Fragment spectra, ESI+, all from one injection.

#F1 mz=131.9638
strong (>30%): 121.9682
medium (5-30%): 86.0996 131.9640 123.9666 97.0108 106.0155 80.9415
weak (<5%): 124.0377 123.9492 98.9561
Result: Reads as inorganic or metal-containing ion. This scan alone may not settle the call. Estimated probability 0.71. Eluted at 8.7 min.

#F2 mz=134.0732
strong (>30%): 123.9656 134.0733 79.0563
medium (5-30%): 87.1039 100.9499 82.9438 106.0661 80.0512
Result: Not annotated. Eluted at 8.8 min.

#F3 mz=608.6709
strong (>30%): 282.3178 [C19H40N+]
medium (5-30%): 520.5753 254.2847 [C17H36N+] 283.3216 608.6756 [precursor] 521.5811 198.2209 [C13H28N+] 268.2992 [C18H38N+] 538.6171
weak (<5%): 352.4026
Result: The ion is C41H86NO+. This scan alone may not settle the call. Estimated probability 0.95. Eluted at 8.8 min.

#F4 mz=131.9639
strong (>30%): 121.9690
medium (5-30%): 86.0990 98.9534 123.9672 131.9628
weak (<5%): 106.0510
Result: Reads as inorganic or metal-containing ion. This scan alone may not settle the call. Estimated probability 0.73. Eluted at 8.9 min.

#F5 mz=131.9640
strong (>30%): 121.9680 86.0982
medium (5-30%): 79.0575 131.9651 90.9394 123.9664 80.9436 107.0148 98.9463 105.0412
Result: Reads as inorganic or metal-containing ion. This scan alone may not settle the call. Estimated probability 0.72. Eluted at 8.9 min.

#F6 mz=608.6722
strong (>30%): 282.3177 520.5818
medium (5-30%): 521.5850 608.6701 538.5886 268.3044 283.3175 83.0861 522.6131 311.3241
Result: Ranked ion formulas (unconfirmed): C41H86NO+ (score 0.62, explains 50%). If C41H86NO+: fragment formulas: 538.5886 C36H76NO+, 520.5818 C36H74N+, 282.3177 C19H40N+, 83.0861 C6H11+. Eluted at 8.9 min.

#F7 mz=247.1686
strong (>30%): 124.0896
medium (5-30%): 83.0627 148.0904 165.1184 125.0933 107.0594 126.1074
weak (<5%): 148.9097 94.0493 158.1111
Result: The ion at 124.0896 would be the monomer if this is a proton-bound dimer. Ranked ion formulas (unconfirmed): C16H23O2+ (score 0.33, explains 38%). Eluted at 9.0 min.

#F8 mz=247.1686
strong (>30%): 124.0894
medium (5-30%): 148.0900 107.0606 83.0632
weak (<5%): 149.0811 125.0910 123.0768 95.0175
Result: The ion at 124.0894 would be the monomer if this is a proton-bound dimer. Ranked ion formulas (unconfirmed): C16H23O2+ (score 0.50, explains 41%). Eluted at 9.0 min.

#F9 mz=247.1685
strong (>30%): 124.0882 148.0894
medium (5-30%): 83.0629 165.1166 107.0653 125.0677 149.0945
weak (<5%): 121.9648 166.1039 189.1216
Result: The ion at 124.0882 would be the monomer if this is a proton-bound dimer. Ranked ion formulas (unconfirmed): C16H23O2+ (score 0.47, explains 39%). Eluted at 9.1 min.

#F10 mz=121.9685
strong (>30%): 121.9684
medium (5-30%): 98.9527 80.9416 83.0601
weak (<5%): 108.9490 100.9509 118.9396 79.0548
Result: Reads as inorganic or metal-containing ion. Estimated probability 0.80. Eluted at 9.1 min.

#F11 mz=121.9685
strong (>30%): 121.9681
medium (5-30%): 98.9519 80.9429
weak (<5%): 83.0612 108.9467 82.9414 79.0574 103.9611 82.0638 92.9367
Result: Reads as inorganic or metal-containing ion. Estimated probability 0.80. Eluted at 9.1 min.

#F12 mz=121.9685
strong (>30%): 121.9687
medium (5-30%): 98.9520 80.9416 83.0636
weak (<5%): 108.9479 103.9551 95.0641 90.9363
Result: Reads as inorganic or metal-containing ion. Estimated probability 0.80. Eluted at 9.2 min.

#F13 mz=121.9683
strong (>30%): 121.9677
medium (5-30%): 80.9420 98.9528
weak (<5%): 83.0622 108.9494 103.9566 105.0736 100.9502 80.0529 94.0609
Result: Reads as inorganic or metal-containing ion. Estimated probability 0.80. Eluted at 9.2 min.

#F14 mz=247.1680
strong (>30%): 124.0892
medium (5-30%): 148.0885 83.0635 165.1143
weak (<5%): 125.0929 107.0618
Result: The ion at 124.0892 would be the monomer if this is a proton-bound dimer. Ranked ion formulas (unconfirmed): C16H23O2+ (score 0.47, explains 45%). Eluted at 9.2 min.

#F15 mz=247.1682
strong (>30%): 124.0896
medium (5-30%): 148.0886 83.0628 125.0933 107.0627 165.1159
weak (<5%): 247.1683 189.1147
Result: The ion at 124.0896 would be the monomer if this is a proton-bound dimer. Ranked ion formulas (unconfirmed): C16H23O2+ (score 0.54, explains 47%). Eluted at 9.2 min.

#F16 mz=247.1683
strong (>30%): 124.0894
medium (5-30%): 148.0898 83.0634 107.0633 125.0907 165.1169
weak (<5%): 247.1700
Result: The ion at 124.0894 would be the monomer if this is a proton-bound dimer. Ranked ion formulas (unconfirmed): C16H23O2+ (score 0.59, explains 50%). Eluted at 9.2 min.

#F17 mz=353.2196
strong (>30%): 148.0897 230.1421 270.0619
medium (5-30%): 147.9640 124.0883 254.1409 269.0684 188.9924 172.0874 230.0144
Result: Tentative composition C22H29N2O2+. This scan alone may not settle the call. Estimated probability 0.76. Eluted at 9.3 min.

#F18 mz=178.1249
strong (>30%): 91.0573 [C4H11S+ (C4H9NO lost)]
medium (5-30%): 178.1255 [precursor] 119.0526 [C5H11OS+ (C3H9N lost)] 136.0931 151.1102 113.0936 92.0628 118.8644
weak (<5%): 121.0253
Result: Tentative composition C8H20NOS+. This scan alone may not settle the call. Estimated probability 0.65. Eluted at 9.3 min.

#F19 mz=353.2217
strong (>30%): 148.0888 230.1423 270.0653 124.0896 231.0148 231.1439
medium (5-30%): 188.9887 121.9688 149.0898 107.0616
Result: Tentative composition C22H29N2O2+. This scan alone may not settle the call. Much of the strong signal is not assigned to this ion. Eluted at 9.3 min.

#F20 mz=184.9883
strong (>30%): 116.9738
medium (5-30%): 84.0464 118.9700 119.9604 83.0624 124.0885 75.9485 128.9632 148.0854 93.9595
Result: Reads as inorganic or metal-containing ion. This scan alone may not settle the call. Estimated probability 0.72. Eluted at 9.3 min.

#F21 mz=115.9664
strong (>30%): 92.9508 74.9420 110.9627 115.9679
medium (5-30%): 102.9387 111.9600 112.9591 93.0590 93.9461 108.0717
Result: Reads as inorganic or metal-containing ion. Estimated probability 0.80. Eluted at 9.3 min.

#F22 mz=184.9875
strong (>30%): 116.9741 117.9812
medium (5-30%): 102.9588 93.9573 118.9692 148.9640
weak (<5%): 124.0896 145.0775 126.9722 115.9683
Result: Reads as inorganic or metal-containing ion. Estimated probability 0.80. Eluted at 9.3 min.

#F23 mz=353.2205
strong (>30%): 148.0891 230.1406
medium (5-30%): 231.1431 124.0875 172.0880 104.0509 [C7H6N+] 147.0842 107.0622 [C6H7N2+] 332.0389 123.9647
Result: Tentative composition C22H29N2O2+. This scan alone may not settle the call. Estimated probability 0.76. Eluted at 9.3 min.

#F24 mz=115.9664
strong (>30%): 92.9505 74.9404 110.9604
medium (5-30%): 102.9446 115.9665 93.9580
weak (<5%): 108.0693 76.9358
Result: Reads as inorganic or metal-containing ion. Estimated probability 0.80. Eluted at 9.3 min.

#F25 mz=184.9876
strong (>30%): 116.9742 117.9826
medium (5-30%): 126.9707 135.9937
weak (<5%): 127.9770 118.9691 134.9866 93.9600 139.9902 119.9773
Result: Reads as inorganic or metal-containing ion. Estimated probability 0.80. Eluted at 9.3 min.

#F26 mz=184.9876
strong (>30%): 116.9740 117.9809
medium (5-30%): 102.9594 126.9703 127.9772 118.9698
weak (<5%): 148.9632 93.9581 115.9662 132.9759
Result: Reads as inorganic or metal-containing ion. Estimated probability 0.80. Eluted at 9.4 min.

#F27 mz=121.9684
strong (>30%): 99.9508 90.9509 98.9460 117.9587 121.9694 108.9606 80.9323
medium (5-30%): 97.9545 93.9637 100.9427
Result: Reads as inorganic or metal-containing ion. Estimated probability 0.80. Eluted at 9.4 min.

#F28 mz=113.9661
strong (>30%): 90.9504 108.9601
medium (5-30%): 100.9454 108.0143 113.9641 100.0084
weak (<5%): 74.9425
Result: Reads as iron adduct ion (FeC2H4NO+). Estimated probability 0.96. Eluted at 9.4 min.

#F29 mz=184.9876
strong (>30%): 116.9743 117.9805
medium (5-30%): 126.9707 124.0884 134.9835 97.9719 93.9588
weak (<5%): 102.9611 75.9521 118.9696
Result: Reads as inorganic or metal-containing ion. Estimated probability 0.80. Eluted at 9.4 min.

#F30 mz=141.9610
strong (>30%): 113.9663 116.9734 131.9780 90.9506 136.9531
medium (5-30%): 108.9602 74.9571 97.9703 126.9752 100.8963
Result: Reads as inorganic or metal-containing ion. This scan alone may not settle the call. Estimated probability 0.78. Eluted at 9.4 min.

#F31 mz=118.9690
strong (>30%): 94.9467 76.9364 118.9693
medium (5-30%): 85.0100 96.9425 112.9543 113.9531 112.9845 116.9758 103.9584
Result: Reads as inorganic or metal-containing ion. Estimated probability 0.80. Eluted at 9.4 min.

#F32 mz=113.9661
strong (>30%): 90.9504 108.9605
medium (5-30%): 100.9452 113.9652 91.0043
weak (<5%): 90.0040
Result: Reads as iron adduct ion (FeC2H4NO+). Estimated probability 0.96. Eluted at 9.4 min.

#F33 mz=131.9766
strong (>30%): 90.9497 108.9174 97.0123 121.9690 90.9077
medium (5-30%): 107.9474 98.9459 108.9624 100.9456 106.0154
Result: Reads as inorganic or metal-containing ion. Estimated probability 0.80. Eluted at 9.4 min.

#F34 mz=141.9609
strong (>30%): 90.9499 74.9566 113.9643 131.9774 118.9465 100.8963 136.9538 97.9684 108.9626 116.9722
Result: Reads as inorganic or metal-containing ion. Estimated probability 0.80. Eluted at 9.4 min.

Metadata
Instrument: maXis
Study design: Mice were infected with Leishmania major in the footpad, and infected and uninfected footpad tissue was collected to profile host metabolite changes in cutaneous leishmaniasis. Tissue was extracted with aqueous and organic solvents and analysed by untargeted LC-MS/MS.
Run type: blank
Study: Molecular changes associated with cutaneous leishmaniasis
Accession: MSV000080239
